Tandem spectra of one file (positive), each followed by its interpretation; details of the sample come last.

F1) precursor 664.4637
121.0649|20 [C8H9O+] 131.0704|8 [C6H11O3+] 133.0862|100 [C6H13O3+] 134.0895|22 147.0807|14 [C10H11O+]
165.0913|25 [C10H13O2+] 166.0946|11 177.1124|26 [C8H17O4+] 178.1158|7 209.1175|8 [C12H17O3+]
233.1904|39 [C16H25O+] 234.1938|32 277.2166|60 [C18H29O2+] 278.2199|63
ID: Tentatively Oxtoxynol-10, CC(C)(C)CC(C)(C)c1ccc(OCCOCCOCCOCCOCCOCCOCCOCCOCCOCCO)cc1 or a related isomer (C34H62O11, [M+NH4]+). Eluted at 12.5 min.
Possible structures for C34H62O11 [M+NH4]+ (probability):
Oxtoxynol-10, CC(C)(C)CC(C)(C)c1ccc(OCCOCCOCCOCCOCCOCCOCCOCCOCCOCCO)cc1, p=36%
CCCCCCCCc1ccc(OCCOCCOCCOCCOCCOCCOCCOCCOCCOCCO)cc1, p=8%
CCCCCC(C)(C)c1ccc(OCCOCCOCCOCCOCCOCCOCCOCCOCCOCCO)cc1, p=5%
not listed, p=51%

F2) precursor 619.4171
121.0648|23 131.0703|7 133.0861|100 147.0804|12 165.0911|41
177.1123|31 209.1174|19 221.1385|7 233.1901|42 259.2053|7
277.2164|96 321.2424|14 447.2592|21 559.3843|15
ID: Formula candidates: C31H59N2O10+ (100% of fragment height). Small ions: 165.0911 C10H13O2+, 133.0861 C6H13O3+, 131.0703 C6H11O3+, 121.0648 C8H9O+. Eluted at 12.6 min.

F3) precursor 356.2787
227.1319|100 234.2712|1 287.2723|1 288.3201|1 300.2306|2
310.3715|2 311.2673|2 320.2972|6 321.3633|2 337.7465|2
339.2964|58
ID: Tentative composition C20H38NO4+. This scan alone may not settle the call. Some main peaks are unassigned, so the spectrum may be mixed. Eluted at 12.6 min.

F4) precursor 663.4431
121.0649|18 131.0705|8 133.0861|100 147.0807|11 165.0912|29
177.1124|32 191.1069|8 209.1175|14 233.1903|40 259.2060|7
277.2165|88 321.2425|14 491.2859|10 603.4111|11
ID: Small ions: 165.0912 C10H13O2+, 133.0861 C6H13O3+, 131.0705 C6H11O3+, 121.0649 C8H9O+. Eluted at 12.6 min.

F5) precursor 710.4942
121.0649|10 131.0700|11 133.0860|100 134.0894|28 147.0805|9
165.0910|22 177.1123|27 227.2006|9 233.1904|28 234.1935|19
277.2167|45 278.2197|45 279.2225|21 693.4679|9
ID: Tentative composition C36H70NO12+. What was isolated is the M+2 isotope of that ion. Eluted at 12.7 min.

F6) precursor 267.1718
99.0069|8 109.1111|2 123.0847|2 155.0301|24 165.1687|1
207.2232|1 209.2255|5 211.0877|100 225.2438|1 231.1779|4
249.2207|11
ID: Composition C12H28O4P+; not identified further. This scan alone may not settle the call. Some main peaks are unassigned, so the spectrum may be mixed. Eluted at 12.7 min.

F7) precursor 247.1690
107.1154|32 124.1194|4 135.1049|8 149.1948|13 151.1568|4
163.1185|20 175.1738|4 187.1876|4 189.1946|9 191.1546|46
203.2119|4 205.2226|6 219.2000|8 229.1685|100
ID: Composition C16H23O2+; not identified further. This scan alone may not settle the call. Some main peaks are unassigned, so the spectrum may be mixed. Eluted at 12.7 min.

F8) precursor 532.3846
121.0649|32 [C8H9O+] 133.0861|100 147.0806|13 [C10H11O+] 165.0912|50 [C10H13O2+] 177.1124|28
191.1071|6 [C12H15O2+] 209.1175|23 [C12H17O3+] 233.1903|44 [C16H25O+ from *CCOc1ccc(C(C)(C)CC(C)(C)C)cc1] 277.2165|88 [C18H29O2+ from *CCOCCOc1ccc(C(C)(C)CC(C)(C)C)cc1] 315.1802|6 [C16H27O6+]
321.2429|11 359.2067|7 [C18H31O7+] 403.2328|33 [C20H35O8+ from *c1ccc(OCCOCCOCCOCCOCCOCCOCCO)cc1] 515.3581|12 [C28H51O8+ (loss of NH3)]
ID: [M+NH4]+ of C28H50O8, probably CC(C)(C)CC(C)(C)c1ccc(OCCOCCOCCOCCOCCOCCOCCO)cc1. Eluted at 12.7 min.
Possible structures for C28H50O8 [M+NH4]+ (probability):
CC(C)(C)CC(C)(C)c1ccc(OCCOCCOCCOCCOCCOCCOCCO)cc1, p=74%
not listed, p=26%

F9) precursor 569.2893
105.0698|1 107.0491|7 [C7H7O+] 121.0650|1 133.0650|9 [C9H9O+] 133.0862|2
135.0806|100 [C9H11O+] 147.0805|2 161.0968|1 173.0964|11 [C12H13O+] 191.1071|3
285.1487|24 [C18H21O3+] 325.1801|23 [C21H25O3+] 486.2890|2 569.2959|2 [precursor]
ID: Tentatively CC(C)(c1ccc(O)cc1)c1ccc(OCC(O)COc2ccc(C(C)(C)c3ccc(OCC4CO4)cc3)cc2)cc1 or a related isomer (C36H40O6, [M+H]+). Eluted at 12.7 min.
Possible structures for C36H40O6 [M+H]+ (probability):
CC1(C)c2ccc(cc2)OCC(O)COc2ccc(cc2)C(C)(C)c2ccc(cc2)OCC(O)COc2ccc1cc2, p=30%
CC(C)(c1ccc(O)cc1)c1ccc(OCC(O)COc2ccc(C(C)(C)c3ccc(OCC4CO4)cc3)cc2)cc1, p=25%
not listed, p=45%

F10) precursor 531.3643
103.0385|7 [C4H7O3+] 121.0649|27 [C8H9O+] 133.0860|84 147.0806|10 [C10H11O+] 165.0911|66 [C10H13O2+]
177.1122|20 209.1174|27 [C12H17O3+] 233.1901|25 [C16H25O+] 271.1532|8 [C14H23O5+] 277.2163|69 [C18H29O2+]
315.1801|11 [C16H27O6+] 321.2411|9 359.2064|100 [C18H31O7+] 471.3308|28 [C26H47O7+ (loss of CH4N2O)]
ID: Tentative composition C27H51N2O8+. Eluted at 12.8 min.
Possible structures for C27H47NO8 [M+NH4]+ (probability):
CC(C)(C)CC(C)(C)c1ccc(OCCOCCOCCOCCOCCOCCOC(N)=O)cc1 (in silico), p=20%
not listed, p=80%

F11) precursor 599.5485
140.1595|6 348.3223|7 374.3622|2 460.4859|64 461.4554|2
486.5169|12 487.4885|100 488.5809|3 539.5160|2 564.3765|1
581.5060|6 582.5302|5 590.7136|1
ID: Composition C35H67N8+; not identified further. This scan alone may not settle the call. Eluted at 12.8 min.

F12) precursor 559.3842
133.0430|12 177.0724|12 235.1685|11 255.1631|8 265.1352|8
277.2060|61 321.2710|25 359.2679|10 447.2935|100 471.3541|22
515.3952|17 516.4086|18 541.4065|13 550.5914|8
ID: Composition C30H55O9+; not identified further. This scan alone may not settle the call. Some main peaks are unassigned, so the spectrum may be mixed. Eluted at 12.9 min.

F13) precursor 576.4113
121.0649|26 [C8H9O+] 133.0862|100 [C6H13O3+] 147.0807|13 [C10H11O+] 165.0913|39 [C10H13O2+] 177.1125|30 [C8H17O4+]
191.1070|6 [C12H15O2+] 209.1176|18 [C12H17O3+] 221.1387|6 [C10H21O5+] 233.1904|47 [C16H25O+] 259.2059|6 [C18H27O+]
277.2166|94 [C18H29O2+] 321.2432|11 447.2599|13 [C22H39O9+] 559.3842|8 [C30H55O9+ (loss of NH3)]
ID: Tentatively Anapoe-X-114, CC(C)(C)CC(C)(C)c1ccc(OCCOCCOCCOCCOCCOCCOCCOCCO)cc1 (C30H54O9, [M+NH4]+). Likely class: Benzene and substituted derivatives. Eluted at 12.9 min.
Possible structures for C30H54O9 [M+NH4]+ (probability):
Anapoe-X-114, CC(C)(C)CC(C)(C)c1ccc(OCCOCCOCCOCCOCCOCCOCCOCCO)cc1, p=61%
not listed, p=39%

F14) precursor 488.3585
121.0649|46 [C8H9O+] 133.0862|100 147.0807|14 [C10H11O+] 165.0912|77 [C10H13O2+] 177.1125|30
191.1068|4 [C12H15O2+] 209.1176|34 [C12H17O3+] 233.1903|41 [C16H25O+ from *CCOc1ccc(C(C)(C)CC(C)(C)C)cc1] 271.1544|11 [C14H23O5+] 277.2166|85
315.1805|11 [C16H27O6+] 321.2429|8 359.2069|82 [C18H31O7+ from *c1ccc(OCCOCCOCCOCCOCCOCCO)cc1] 471.3324|19 [C26H47O7+ (loss of NH3)]
ID: [M+NH4]+ of C26H46O7, probably CC(C)(C)CC(C)(C)c1ccc(OCCOCCOCCOCCOCCOCCO)cc1. Eluted at 12.9 min.
Possible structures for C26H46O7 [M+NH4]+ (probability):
CC(C)(C)CC(C)(C)c1ccc(OCCOCCOCCOCCOCCOCCO)cc1, p=73%
not listed, p=27%

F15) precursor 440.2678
99.0075|15 [C4H3O3+] 101.0229|6 [C4H5O3+] 105.8588|3 133.0858|15 [C6H13O3+] 134.1561|3
143.0981|2 170.0764|3 177.1125|4 [C8H17O4+] 180.9804|100 [C4H5O6S+] 198.9908|28 [C4H7O7S+]
215.8308|3 249.0314|3 348.3244|3 384.0101|3
ID: Tentatively Docusate, CCCCC(CC)COC(=O)CC(C(=O)OCC(CC)CCCC)S(=O)(=O)O (C20H38O7S, [M+NH4]+). Eluted at 13.0 min.
Possible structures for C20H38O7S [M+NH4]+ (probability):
Docusate, CCCCC(CC)COC(=O)CC(C(=O)OCC(CC)CCCC)S(=O)(=O)O, p=64%
1,4-dioctoxy-1,4-dioxobutane-2-sulfonic acid, CCCCCCCCOC(=O)CC(C(=O)OCCCCCCCC)S(=O)(=O)O, p=7%
1,4-di(octan-3-yloxy)-1,4-dioxobutane-2-sulfonic acid, CCCCCC(CC)OC(=O)CC(C(=O)OC(CC)CCCCC)S(=O)(=O)O, p=4%
4-hexadecoxy-4-oxo-3-sulfobutanoic acid, CCCCCCCCCCCCCCCCOC(=O)C(CC(=O)O)S(=O)(=O)O, p=4%
1,4-di(octan-4-yloxy)-1,4-dioxobutane-2-sulfonic acid, CCCCC(CCC)OC(=O)CC(C(=O)OC(CCC)CCCC)S(=O)(=O)O, p=3%
not listed, p=18%

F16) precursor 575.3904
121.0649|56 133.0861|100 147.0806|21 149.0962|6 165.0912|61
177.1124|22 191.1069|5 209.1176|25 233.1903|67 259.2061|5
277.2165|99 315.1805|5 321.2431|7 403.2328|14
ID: Formula candidates: C29H55N2O9+ (100% of fragment height); C32H56NaO7+ (93% of fragment height). Small ions: 165.0912 C10H13O2+, 149.0962 C10H13O+, 133.0861 C6H13O3+, 121.0649 C8H9O+. Eluted at 13.0 min.

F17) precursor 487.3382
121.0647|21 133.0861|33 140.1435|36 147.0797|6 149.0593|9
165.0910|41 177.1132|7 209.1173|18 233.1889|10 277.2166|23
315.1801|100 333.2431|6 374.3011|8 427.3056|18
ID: Formula candidates: C25H47N2O7+ (77% of fragment height). Small ions: 140.1435 C9H18N+, 133.0861 C6H13O3+, 121.0647 C8H9O+. Eluted at 13.1 min.

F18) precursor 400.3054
95.0856|57 [C7H11+] 109.1014|40 [C8H13+] 119.0487|62 [C8H7O+] 121.0649|72 [C8H9O+] 121.1013|39 [C9H13+]
122.0686|30 123.1172|61 [C9H15+] 135.1165|31 [C10H15+] 149.0600|100 [C9H9O2+] 165.0908|57 [C10H13O2+]
177.1276|30 [C12H17O+] 272.1564|43 365.3217|68 383.3313|83
ID: Tentative composition C22H42NO5+. Eluted at 13.1 min.

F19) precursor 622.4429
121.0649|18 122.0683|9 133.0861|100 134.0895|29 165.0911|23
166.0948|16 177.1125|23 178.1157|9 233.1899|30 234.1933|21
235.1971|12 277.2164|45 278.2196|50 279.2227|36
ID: Tentative composition C32H62NO10+. What was isolated is the M+2 isotope of that ion. Eluted at 13.1 min.

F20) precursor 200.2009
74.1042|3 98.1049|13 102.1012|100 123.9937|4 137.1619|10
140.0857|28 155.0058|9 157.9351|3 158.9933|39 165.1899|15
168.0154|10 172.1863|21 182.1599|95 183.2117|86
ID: Tentative composition C12H26NO+. Some main peaks are unassigned, so the spectrum may be mixed. Eluted at 13.1 min.

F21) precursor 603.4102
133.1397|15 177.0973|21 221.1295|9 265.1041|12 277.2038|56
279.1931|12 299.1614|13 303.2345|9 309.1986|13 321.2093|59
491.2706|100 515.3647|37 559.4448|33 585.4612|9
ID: Tentative composition C32H59O10+. This scan alone may not settle the call. Some main peaks are unassigned, so the spectrum may be mixed. Eluted at 13.2 min.

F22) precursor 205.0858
107.0488|12 [C7H7O+ (loss of C5H6O2)] 107.0854|9 [C8H11+ (loss of C4H2O3)] 109.1010|10 121.1008|20 [C9H13+ (loss of C3O3)] 135.0807|69 [C9H11O+ (loss of C3H2O2)]
135.1170|29 149.0600|15 [C9H9O2+ (loss of C3H4O)] 149.0959|24 [C10H13O+ (loss of C2O2)] 149.1325|26 163.1112|13
163.1484|14 177.0911|71 [C11H13O2+ (loss of CO)] 177.1276|100 205.0872|30 [precursor]
ID: Tentative composition C12H13O3+. Eluted at 13.2 min.

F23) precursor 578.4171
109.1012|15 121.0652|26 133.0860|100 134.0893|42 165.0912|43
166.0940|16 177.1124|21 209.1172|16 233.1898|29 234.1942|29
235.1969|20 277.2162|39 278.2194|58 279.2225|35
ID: Formula candidates: C32H56N3O6+ (66% of fragment height). Small ions: 165.0912 C10H13O2+, 133.0860 C6H13O3+, 121.0652 C8H9O+, 109.1012 C8H13+. Eluted at 13.2 min.

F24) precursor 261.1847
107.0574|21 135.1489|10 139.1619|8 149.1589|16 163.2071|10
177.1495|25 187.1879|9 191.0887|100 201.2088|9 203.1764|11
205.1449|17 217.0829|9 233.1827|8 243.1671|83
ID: Composition C17H25O2+; not identified further. This scan alone may not settle the call. Some main peaks are unassigned, so the spectrum may be mixed. Eluted at 13.3 min.

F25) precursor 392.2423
223.1443|3 224.1037|3 289.2213|4 290.1776|4 306.2787|30
307.2276|100 [C19H31O3+ (loss of C3H3NO2)] 308.1985|64 [C18H28O4+•] 309.1933|7 363.2603|5 364.3101|3
373.2449|2 374.2840|30
ID: Tentative composition C22H34NO5+. This scan alone may not settle the call. Eluted at 13.4 min.

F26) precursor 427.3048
93.0697|5 [C7H9+] 121.0648|100 [C8H9O+] 133.0861|60 147.0805|19 [C10H11O+] 149.0962|4 [C10H13O+]
165.0912|71 [C10H13O2+] 177.1122|8 209.1174|20 [C12H17O3+] 227.1281|4 [C12H19O4+] 233.1902|48 [C16H25O+]
271.1541|4 [C14H23O5+] 277.2164|39 [C18H29O2+] 313.1763|3 315.1802|19 [C16H27O6+]
ID: Tentatively CC(C)(C)CC(C)(C)c1ccc(OCCOCCOCCOCCOCCO)cc1 (C24H42O6, [M+H]+). Likely class: Benzene and substituted derivatives. Eluted at 13.4 min.
Possible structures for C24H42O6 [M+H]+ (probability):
CC(C)(C)CC(C)(C)c1ccc(OCCOCCOCCOCCOCCO)cc1, p=69%
CCCCCC(C)(C)c1ccc(OCCOCCOCCOCCOCCO)cc1, p=4%
not listed, p=27%

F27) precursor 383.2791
119.0491|10 [C8H7O+] 121.0648|100 [C8H9O+] 133.0861|35 147.0806|12 [C10H11O+] 149.0600|19 [C9H9O2+]
149.0963|7 [C10H13O+] 165.0912|76 [C10H13O2+] 177.1125|6 183.1019|7 [C10H15O3+] 209.1174|18 [C12H17O3+]
233.1902|18 [C16H25O+ from *CCOc1ccc(C(C)(C)CC(C)(C)C)cc1] 261.1486|9 271.1541|43 [C14H23O5+ from *c1ccc(OCCOCCOCCOCCO)cc1] 277.2163|12 [C18H29O2+ from *CCOCCOc1ccc(C(C)(C)CC(C)(C)C)cc1]
ID: [M+H]+ of C22H38O5, probably Triton X-45(n=4), CC(C)(C)CC(C)(C)c1ccc(OCCOCCOCCOCCO)cc1. Eluted at 13.5 min.
Possible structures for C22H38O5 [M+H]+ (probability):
Triton X-45(n=4), CC(C)(C)CC(C)(C)c1ccc(OCCOCCOCCOCCO)cc1, p=75%
not listed, p=25%

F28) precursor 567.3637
202.0197|3 227.2097|3 289.2277|5 [C18H29N2O+] 301.1203|30 324.2575|4
385.3594|3 445.3417|4 [C27H45N2O3+] 485.3151|100 [C29H43NO5+•] 486.3836|8 509.4178|5
511.3015|6 [C26H43N2O8+ (loss of C4H8)] 537.8259|12 549.4190|9 550.3923|20
ID: Tentative composition C30H51N2O8+. This scan alone may not settle the call. Eluted at 13.5 min.

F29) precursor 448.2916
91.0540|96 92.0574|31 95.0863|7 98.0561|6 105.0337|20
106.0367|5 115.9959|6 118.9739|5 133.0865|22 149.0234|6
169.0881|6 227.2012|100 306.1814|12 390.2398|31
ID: Small ions: 133.0865 C6H13O3+, 91.0540 C7H7+. Eluted at 13.6 min.

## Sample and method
Organism or sample type: Homo sapiens
MS platform: LTQ Orbitrap Velos
Run details: time: 24 h; treatment: mock infection; method: lipidomics, positive mode, HSS T3 column, LTQ Orbitrap Velos; material: primary human microvascular endothelial cells; extract: MPLEx chloroform phase (lipids)
Title: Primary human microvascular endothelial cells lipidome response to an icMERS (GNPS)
